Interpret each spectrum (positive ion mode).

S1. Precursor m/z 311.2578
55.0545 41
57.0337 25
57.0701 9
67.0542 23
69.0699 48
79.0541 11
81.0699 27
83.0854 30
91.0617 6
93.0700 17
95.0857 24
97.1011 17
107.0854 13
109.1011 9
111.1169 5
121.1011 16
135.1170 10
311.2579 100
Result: A weak lead: MG 16:1, C19H36O4, [M+H-H2O]+. RT 8.3 min.
Annotated peaks: 55.0545 C4H7+ | 57.0337 C3H5O+ | 57.0701 C4H9+ | 67.0542 C5H7+ | 69.0699 C5H9+ | 79.0541 C6H7+ | 81.0699 C6H9+ | 83.0854 C6H11+ | 93.0700 C7H9+ | 95.0857 C7H11+ | 97.1011 C7H13+ | 107.0854 C8H11+ | 109.1011 C8H13+ | 111.1169 C8H15+ | 121.1011 C9H13+ (C10H22O3 lost) | 135.1170 C10H15+ (C9H20O3 lost) | 311.2579 C19H35O3+ (precursor)

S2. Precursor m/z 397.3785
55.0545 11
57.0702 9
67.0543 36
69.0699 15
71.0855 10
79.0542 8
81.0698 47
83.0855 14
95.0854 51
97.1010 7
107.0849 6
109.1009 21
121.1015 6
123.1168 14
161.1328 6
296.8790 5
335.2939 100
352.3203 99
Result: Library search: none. Tentative formulas, best first: C24H49N2O2+ (83% of fragment height). Mass differences fit C2H7N to 352.3203. Low-mass fragments fit 161.1328 C12H17+, 123.1168 C9H15+, 121.1015 C9H13+, 109.1009 C8H13+, 107.0849 C8H11+, 97.1010 C7H13+, 95.0854 C7H11+, 83.0855 C6H11+, 81.0698 C6H9+, 79.0542 C6H7+, 71.0855 C5H11+, 69.0699 C5H9+, 67.0543 C5H7+, 57.0702 C4H9+, 55.0545 C4H7+. RT 8.3 min.

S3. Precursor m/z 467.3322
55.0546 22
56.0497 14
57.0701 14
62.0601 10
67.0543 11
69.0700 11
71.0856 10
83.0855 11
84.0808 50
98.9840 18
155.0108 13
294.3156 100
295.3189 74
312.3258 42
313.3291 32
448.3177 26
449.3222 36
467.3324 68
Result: A weak lead: LPE O-18:1, C23H48NO6P, [M+H]+. The selected precursor is its M+1 isotope peak. RT 8.4 min.

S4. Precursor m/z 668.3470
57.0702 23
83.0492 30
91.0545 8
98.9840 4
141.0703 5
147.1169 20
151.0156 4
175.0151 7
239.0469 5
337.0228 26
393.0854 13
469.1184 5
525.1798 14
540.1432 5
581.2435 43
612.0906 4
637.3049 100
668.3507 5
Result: Tentative composition C34H56NO8P2+. Another ion of the same compound would help confirm this. RT 8.6 min.
Annotated peaks: 57.0702 C4H9+ | 83.0492 C5H7O+ | 91.0545 C7H7+ | 98.9840 H4O4P+ | 141.0703 C11H9+ | 147.1169 C11H15+ | 151.0156 C4H8O4P+ | 175.0151 C6H8O4P+ | 239.0469 C11H12O4P+ | 393.0854 C15H23O8P2+ | 469.1184 C21H27O8P2+ (C13H29N lost) | 525.1798 C25H35O8P2+ (C9H21N lost) | 581.2435 C29H43O8P2+ (C5H13N lost) | 637.3049 C33H51O8P2+ (CH5N lost) | 668.3507 C34H56NO8P2+ (precursor)

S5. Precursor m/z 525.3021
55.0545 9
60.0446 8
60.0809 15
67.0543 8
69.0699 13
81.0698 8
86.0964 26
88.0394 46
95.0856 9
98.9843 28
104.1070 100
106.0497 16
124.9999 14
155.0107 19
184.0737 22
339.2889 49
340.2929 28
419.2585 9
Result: Likely the lipid LPS 18:1 (C24H46NO9P, [M+H]+). The selected precursor is its M+1 isotope peak. RT 8.6 min.

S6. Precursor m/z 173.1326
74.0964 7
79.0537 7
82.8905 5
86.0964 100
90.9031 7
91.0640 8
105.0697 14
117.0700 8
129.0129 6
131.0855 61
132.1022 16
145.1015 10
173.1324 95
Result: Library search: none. Formula: undetermined. Mass differences fit C2H4 to 145.1015, C3H6 to 131.0855, C5H8 to 105.0697. Low-mass fragments fit 145.1015 C11H13+, 131.0855 C10H11+, 117.0700 C9H9+, 105.0697 C8H9+, 79.0537 C6H7+. RT 8.9 min.

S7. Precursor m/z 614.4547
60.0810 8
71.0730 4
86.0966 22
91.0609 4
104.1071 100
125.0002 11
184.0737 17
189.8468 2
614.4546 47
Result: A weak lead: LPC O-24:1, C32H66NO6P, [M+Na]+. RT 8.9 min.
Annotated peaks: 60.0810 C3H10N+ | 86.0966 C5H12N+ | 104.1071 C5H14NO+ | 614.4546 C32H66NNaO6P+ (precursor)

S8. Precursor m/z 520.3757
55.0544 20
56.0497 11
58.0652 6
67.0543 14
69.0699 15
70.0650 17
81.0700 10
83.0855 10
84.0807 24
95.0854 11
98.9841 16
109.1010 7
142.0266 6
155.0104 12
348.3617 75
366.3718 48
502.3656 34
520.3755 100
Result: Ion C27H55NO6P+, likely [M+H]+ of C27H54NO6P; structure open. Class: Glycerophospholipids. RT 9.0 min.
Annotated peaks: 55.0544 C4H7+ | 56.0497 C3H6N+ | 58.0652 C3H8N+ | 67.0543 C5H7+ | 69.0699 C5H9+ | 70.0650 C4H8N+ | 81.0700 C6H9+ | 83.0855 C6H11+ | 84.0807 C5H10N+ | 95.0854 C7H11+ | 98.9841 H4O4P+ | 109.1010 C8H13+ | 142.0266 C2H9NO4P+ | 155.0104 C3H8O5P+ | 348.3617 C24H46N+ (C3H9O6P lost) | 366.3718 C24H48NO+ (C3H7O5P lost) | 502.3656 C27H53NO5P+ (H2O lost) | 520.3755 C27H55NO6P+ (precursor)

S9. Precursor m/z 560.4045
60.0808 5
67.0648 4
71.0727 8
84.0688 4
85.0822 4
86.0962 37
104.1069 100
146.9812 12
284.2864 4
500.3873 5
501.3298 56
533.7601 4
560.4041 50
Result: Likely the lipid LPC O-20:0 (C28H60NO6P, [M+Na]+). RT 9.0 min.
Annotated peaks: 60.0808 C3H10N+ | 86.0962 C5H12N+ | 104.1069 C5H14NO+ | 146.9812 C2H5NaO4P+ | 501.3298 C25H51NaO6P+ (C3H9N lost) | 560.4041 C28H60NNaO6P+ (precursor)

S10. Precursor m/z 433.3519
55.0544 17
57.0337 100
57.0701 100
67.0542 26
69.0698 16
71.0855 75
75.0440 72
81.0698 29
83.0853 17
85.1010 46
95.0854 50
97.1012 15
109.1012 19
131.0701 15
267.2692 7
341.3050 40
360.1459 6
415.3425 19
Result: Tentatively 3-(2,3-Dihydroxypropoxy)-2-hydroxypropyl stearate, CCCCCCCCCCCCCCCCCC(=O)OCC(O)COCC(O)CO or a related isomer (C24H48O6, [M+H]+). RT 9.0 min.
Structure candidates for C24H48O6 [M+H]+, most likely first: 3-(2,3-Dihydroxypropoxy)-2-hydroxypropyl stearate, CCCCCCCCCCCCCCCCCC(=O)OCC(O)COCC(O)CO: 58% | [2-(2,3-dihydroxypropoxy)-3-hydroxypropyl] octadecanoate, CCCCCCCCCCCCCCCCCC(=O)OCC(CO)OCC(O)CO: 7% | CCCCCCCCCCCCCCCCCC(=O)OC(CO)COCC(O)CO: 6% | CC(C)CCCCCCCCCCCCCCC(=O)OCC(O)COCC(O)CO: 3% | not listed: 26%
Annotated peaks: 55.0544 C4H7+ | 57.0337 C3H5O+ | 57.0701 C4H9+ | 67.0542 C5H7+ | 69.0698 C5H9+ | 71.0855 C5H11+ | 75.0440 C3H7O2+ | 81.0698 C6H9+ | 83.0853 C6H11+ | 85.1010 C6H13+ | 95.0854 C7H11+ | 97.1012 C7H13+ | 109.1012 C8H13+ | 131.0701 C6H11O3+ | 267.2692 C18H35O+ (C6H14O5 lost) | 341.3050 C21H41O3+ (C3H8O3 lost) | 415.3425 C24H47O5+ (H2O lost)

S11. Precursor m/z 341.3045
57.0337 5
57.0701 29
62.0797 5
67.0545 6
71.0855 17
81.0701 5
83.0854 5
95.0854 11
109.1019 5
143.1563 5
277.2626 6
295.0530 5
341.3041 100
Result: Likely the lipid MG 18:0 (C21H42O4, [M+H-H2O]+). RT 9.0 min.
Annotated peaks: 57.0337 C3H5O+ | 57.0701 C4H9+ | 67.0545 C5H7+ | 71.0855 C5H11+ | 81.0701 C6H9+ | 83.0854 C6H11+ | 95.0854 C7H11+ | 109.1019 C8H13+ | 341.3041 C21H41O3+ (precursor)

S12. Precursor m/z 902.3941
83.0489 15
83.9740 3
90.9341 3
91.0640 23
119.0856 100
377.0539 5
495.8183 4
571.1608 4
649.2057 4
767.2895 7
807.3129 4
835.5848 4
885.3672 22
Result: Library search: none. Formula: undetermined. Mass differences fit NH3 to 885.3672. Low-mass fragments fit 119.0856 C9H11+. RT 9.2 min.

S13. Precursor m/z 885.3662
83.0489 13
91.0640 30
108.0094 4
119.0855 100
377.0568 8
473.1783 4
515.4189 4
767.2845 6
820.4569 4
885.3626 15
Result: Tentative composition C53H59O8P2+. RT 9.2 min.
Structure candidates for C53H58O8P2 [M+H]+, most likely first: CC(C)(c1ccccc1)c1ccc(OP2(=O)OCC3(CO2)COP(=O)(Oc2ccc(C(C)(C)c4ccccc4)cc2C(C)(C)c2ccccc2)OC3)c(C(C)(C)c2ccccc2)c1: 50% | not listed: 50%
Annotated peaks: 83.0489 C5H7O+ | 119.0855 C9H11+ | 767.2845 C51H45O3P2+ (C2H14O5 lost) | 885.3626 C53H59O8P2+ (precursor)

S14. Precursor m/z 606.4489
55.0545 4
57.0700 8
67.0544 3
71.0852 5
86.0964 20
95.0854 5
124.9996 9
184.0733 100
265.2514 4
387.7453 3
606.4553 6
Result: Ion C32H65NO7P+, likely [M+H]+ of C32H64NO7P; structure open. Class: Glycerophospholipids. RT 9.2 min.
Annotated peaks: 55.0545 C4H7+ | 57.0700 C4H9+ | 71.0852 C5H11+ | 86.0964 C5H12N+ | 95.0854 C7H11+ | 124.9996 C2H6O4P+ | 184.0733 C5H15NO4P+ | 606.4553 C32H65NO7P+ (precursor)

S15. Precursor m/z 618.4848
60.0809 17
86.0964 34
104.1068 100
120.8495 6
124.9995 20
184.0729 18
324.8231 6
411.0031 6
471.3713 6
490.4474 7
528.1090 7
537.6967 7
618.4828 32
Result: Ion formula C34H69NO6P+; adduct and structure open. Class: Glycerophospholipids. RT 9.7 min.
Annotated peaks: 60.0809 C3H10N+ | 86.0964 C5H12N+ | 104.1068 C5H14NO+ | 124.9995 C2H6O4P+ | 184.0729 C5H15NO4P+ | 618.4828 C34H69NO6P+ (precursor)

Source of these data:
Source: Homo sapiens
Mass spectrometer: Q Exactive
Treatment: before Trikafta
Clinical group: cystic fibrosis
Study: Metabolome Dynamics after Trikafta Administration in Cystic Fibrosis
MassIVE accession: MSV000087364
